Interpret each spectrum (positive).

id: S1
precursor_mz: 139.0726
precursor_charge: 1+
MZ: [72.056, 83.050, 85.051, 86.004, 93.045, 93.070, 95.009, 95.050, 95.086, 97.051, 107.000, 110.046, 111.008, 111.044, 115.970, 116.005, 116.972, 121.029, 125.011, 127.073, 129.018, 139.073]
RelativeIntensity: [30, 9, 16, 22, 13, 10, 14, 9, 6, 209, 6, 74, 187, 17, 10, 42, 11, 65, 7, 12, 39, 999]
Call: Best ion formula, uncertain: C4H7N6+. It comes off at 6.9 min.

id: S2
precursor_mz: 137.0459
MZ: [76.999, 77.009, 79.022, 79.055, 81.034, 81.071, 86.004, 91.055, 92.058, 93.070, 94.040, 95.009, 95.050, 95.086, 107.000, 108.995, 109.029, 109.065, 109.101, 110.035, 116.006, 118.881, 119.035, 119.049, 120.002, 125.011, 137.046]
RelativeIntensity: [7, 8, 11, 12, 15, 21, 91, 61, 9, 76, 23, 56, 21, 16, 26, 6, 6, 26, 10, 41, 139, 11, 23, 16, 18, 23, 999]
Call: Composition C5H5N4O+; not identified further. This scan alone may not settle the call. It comes off at 6.9 min.

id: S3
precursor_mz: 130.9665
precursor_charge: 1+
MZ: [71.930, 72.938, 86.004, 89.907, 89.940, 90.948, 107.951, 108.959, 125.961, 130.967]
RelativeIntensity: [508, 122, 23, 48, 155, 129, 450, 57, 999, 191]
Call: Likely inorganic or metal-containing ion. It comes off at 6.9 min.

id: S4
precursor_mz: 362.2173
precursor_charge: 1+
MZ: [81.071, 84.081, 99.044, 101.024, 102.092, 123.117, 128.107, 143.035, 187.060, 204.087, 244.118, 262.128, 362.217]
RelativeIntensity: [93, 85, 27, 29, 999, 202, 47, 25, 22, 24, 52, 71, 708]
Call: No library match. Tentative formulas, best first: C17H32NO7+ 0.83. If C17H32NO7+: fragments: 262.128 C11H20NO6+, 244.118 C11H18NO5+, 123.117 C9H15+, 81.071 C6H9+. It comes off at 6.9 min.

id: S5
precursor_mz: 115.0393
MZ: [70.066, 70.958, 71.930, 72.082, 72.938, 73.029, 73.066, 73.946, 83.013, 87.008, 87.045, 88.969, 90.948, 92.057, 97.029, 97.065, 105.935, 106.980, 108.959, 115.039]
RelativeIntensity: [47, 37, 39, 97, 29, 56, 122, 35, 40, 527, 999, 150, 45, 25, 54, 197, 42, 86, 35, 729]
label: [null, null, null, null, null, "C3H5O2+ (loss of C2H2O)", null, null, null, "C3H3O3+ (loss of C2H4)", "C4H7O2+ (loss of CO)", null, null, null, "C5H5O2+ (loss of H2O)", null, null, null, null, "C5H7O3+ (precursor)"]
Call: C5H7O3+; most likely C5H6O3 as [M+H]+. No structure assigned. This scan alone may not settle the call. It comes off at 6.9 min.
Chance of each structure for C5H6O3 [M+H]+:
  2,3-dihydro-1,4-dioxepin-5-one, O=C1C=COCCO1, p=9%
  2H-pyran-4,5-diol, OC1=CCOC=C1O, p=3%
  not listed, p=88%

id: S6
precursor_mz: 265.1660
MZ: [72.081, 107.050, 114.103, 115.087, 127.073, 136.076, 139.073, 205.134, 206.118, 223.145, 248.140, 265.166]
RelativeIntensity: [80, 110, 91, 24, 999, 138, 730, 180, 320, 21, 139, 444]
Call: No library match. Formula: undetermined. Neutral losses: NH3 to 248.140. By mass alone: 136.076 C8H10NO+, 114.103 C5H12N3+. It comes off at 6.9 min.

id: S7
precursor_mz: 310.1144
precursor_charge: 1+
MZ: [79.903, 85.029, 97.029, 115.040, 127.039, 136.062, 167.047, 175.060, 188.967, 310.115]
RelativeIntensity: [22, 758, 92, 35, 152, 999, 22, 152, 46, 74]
label: [null, "C4H5O2+", "C5H5O2+", null, "C6H7O3+", "C5H6N5+", null, "C7H11O5+", null, "C12H16N5O5+ (precursor)"]
Call: [M+H]+ of C12H15N5O5; a weak lead is CC(=O)OC1C(CO)OC(n2cnc3c(N)ncnc32)C1O or something close to it. Class: Purine nucleosides. It comes off at 6.9 min.
Chance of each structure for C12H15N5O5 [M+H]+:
  CC(=O)OC1C(O)C(CO)OC1n1cnc2c(N)ncnc21, p=24%
  CC(=O)OC1C(CO)OC(n2cnc3c(N)ncnc32)C1O, p=16%
  not listed, p=60%

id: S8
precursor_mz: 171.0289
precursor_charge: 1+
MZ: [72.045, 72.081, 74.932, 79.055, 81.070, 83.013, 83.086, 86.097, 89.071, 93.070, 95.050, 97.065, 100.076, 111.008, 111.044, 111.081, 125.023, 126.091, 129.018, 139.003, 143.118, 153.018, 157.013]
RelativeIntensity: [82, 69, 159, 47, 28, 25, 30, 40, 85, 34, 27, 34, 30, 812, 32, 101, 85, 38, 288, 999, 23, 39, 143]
label: [null, null, null, null, null, null, null, null, null, null, null, null, null, "C5H3O3+ (loss of C2H4O2)", null, null, "C6H5O3+ (loss of CH2O2)", null, "C5H5O4+ (loss of C2H2O)", null, null, null, "C6H5O5+ (loss of CH2)"]
Call: C7H7O5+; most likely C7H6O5 as [M+H]+. No structure assigned. It comes off at 6.9 min.
Chance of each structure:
  methyl 2-(2,5-dioxofuran-3-yl)acetate, COC(=O)CC1=CC(=O)OC1=O as [M+H]+, p=18%
  2-hydroxy-2-(2-methoxy-2-oxoethyl)butanedioic acid, COC(=O)CC(O)(CC(=O)O)C(=O)O as [M+H-2H2O]+, p=4%
  methyl (2E)-2-(4-hydroxy-5-oxofuran-2-ylidene)acetate, COC(=O)C=C1C=C(O)C(=O)O1 as [M+H]+, p=4%
  not listed, p=74%

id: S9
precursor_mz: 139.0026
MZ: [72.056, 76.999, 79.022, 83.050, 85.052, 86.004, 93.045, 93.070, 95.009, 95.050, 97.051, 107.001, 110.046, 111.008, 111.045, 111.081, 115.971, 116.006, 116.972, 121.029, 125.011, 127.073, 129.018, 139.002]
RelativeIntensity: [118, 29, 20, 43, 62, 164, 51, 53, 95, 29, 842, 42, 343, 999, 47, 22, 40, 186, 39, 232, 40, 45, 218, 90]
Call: Composition C6H3O4+; not identified further. It comes off at 6.9 min.

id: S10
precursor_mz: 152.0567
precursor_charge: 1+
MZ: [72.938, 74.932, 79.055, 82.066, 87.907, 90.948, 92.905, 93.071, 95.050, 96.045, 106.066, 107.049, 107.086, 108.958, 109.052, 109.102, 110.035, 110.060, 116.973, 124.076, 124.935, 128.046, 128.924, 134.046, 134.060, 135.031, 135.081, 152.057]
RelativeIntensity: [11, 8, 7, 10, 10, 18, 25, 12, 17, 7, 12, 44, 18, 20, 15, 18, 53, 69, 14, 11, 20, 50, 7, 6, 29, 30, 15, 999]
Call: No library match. Formula: undetermined. Neutral losses: NH3 to 135.031, HNCO to 109.052. By mass alone: 135.031 C5H3N4O+, 134.046 C5H4N5+, 110.060 C6H8NO+, 110.035 C4H4N3O+, 107.049 C7H7O+, 96.045 C5H6NO+, 79.055 C6H7+. It comes off at 6.9 min.

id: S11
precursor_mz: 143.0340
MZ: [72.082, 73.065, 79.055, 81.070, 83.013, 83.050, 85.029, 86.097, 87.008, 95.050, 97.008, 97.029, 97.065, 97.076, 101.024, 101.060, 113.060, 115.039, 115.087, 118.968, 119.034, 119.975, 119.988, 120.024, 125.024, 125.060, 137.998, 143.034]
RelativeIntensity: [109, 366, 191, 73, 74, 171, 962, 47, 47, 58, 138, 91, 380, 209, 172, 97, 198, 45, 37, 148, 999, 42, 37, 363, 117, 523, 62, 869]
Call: Best ion formula, uncertain: C6H7O4+. It comes off at 6.9 min.

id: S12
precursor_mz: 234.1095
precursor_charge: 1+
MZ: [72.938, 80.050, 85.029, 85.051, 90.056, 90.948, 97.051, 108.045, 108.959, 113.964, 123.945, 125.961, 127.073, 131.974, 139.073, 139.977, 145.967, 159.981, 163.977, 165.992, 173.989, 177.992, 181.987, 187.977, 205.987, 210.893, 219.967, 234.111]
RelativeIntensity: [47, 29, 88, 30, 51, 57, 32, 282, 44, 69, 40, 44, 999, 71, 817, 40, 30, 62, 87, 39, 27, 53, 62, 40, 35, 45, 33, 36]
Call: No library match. Formula: undetermined. By mass alone: 108.045 C6H6NO+, 90.056 C3H8NO2+, 85.029 C4H5O2+. It comes off at 7.0 min.

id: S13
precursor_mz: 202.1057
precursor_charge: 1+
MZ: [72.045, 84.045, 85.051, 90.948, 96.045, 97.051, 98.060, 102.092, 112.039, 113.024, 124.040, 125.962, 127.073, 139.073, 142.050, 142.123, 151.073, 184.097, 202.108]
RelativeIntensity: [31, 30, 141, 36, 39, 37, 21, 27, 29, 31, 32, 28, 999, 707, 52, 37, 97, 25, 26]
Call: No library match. Formula: undetermined. Neutral losses: C2H5NO2 to 127.073. By mass alone: 142.050 C6H8NO3+. It comes off at 7.0 min.

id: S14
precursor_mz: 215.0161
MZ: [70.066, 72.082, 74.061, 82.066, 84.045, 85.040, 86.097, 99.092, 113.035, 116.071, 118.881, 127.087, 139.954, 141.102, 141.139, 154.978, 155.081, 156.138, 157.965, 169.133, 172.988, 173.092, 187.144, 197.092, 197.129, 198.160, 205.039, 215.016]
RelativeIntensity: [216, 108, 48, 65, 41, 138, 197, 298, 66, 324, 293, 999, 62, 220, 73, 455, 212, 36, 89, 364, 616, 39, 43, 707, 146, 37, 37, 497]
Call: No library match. Formula: undetermined. It comes off at 7.0 min.

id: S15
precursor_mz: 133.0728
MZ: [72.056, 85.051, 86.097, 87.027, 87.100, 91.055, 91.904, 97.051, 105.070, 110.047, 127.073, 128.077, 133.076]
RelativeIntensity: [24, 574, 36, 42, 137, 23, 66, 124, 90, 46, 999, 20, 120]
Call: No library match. Formula: undetermined. Neutral losses: 2 H2O to 97.051. It comes off at 7.0 min.

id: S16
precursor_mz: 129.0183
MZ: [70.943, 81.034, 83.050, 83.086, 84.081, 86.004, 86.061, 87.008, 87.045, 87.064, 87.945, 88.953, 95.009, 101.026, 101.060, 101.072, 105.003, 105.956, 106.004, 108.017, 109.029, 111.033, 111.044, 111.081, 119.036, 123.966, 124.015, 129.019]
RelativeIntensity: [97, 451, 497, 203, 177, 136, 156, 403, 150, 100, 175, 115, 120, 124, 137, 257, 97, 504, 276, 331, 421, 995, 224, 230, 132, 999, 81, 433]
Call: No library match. Formula: undetermined. Neutral losses: C2H2O to 87.008. By mass alone: 87.008 C3H3O3+, 81.034 C5H5O+. It comes off at 7.0 min.

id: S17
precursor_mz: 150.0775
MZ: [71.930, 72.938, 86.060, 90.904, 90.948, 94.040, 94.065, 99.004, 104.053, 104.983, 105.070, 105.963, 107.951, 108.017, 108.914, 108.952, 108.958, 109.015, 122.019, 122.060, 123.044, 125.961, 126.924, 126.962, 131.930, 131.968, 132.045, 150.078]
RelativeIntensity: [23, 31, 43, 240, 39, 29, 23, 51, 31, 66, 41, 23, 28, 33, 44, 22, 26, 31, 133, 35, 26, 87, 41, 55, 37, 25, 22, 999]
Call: Best ion formula, uncertain: C6H8N5+. It comes off at 7.0 min.

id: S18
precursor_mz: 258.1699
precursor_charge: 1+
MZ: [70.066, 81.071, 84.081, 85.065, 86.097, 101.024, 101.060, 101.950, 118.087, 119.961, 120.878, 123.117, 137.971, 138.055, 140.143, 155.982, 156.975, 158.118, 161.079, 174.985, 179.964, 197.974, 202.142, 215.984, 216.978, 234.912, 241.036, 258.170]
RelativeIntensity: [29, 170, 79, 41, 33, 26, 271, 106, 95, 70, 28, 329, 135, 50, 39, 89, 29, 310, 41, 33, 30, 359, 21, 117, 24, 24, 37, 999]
label: ["C4H8N+", "C6H9+", "C5H10N+", "C5H9O+", "C5H12N+", "C4H5O3+", "C5H9O2+", null, "C5H12NO2+", null, null, "C9H15+", null, "C7H8NO2+", "C9H18N+", null, null, "C8H16NO2+", null, null, null, null, null, null, null, null, null, "C13H24NO4+ (precursor)"]
Call: Composition C13H24NO4+; not identified further. It comes off at 7.0 min.
Chance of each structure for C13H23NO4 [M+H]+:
  4-oxo-4-(2,2,6,6-tetramethylpiperidin-4-yl)oxybutanoic acid, CC1(C)CC(OC(=O)CCC(=O)O)CC(C)(C)N1, p=12%
  not listed, p=88%

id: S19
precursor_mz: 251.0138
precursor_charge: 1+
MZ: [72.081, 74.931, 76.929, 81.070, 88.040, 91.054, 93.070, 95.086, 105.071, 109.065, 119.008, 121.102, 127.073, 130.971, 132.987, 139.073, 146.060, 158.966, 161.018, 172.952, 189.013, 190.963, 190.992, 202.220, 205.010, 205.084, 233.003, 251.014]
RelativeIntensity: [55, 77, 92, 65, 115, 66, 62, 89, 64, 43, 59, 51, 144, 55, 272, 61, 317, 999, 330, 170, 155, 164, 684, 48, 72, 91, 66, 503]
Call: Likely calcium adduct ion: CaC6H13NO5S+. It comes off at 7.0 min.

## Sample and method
Listed for the study as a whole: Fungi, Bacteria, Eukaryota
Preparation in this study: Sediment extracts analysed by UHPLC coupled to Q Exactive Orbitrap mass spectrometer.
Method: UHPLC Q Exactive Orbitrap
Material: ocean sediment
Project: Ocean Sediments
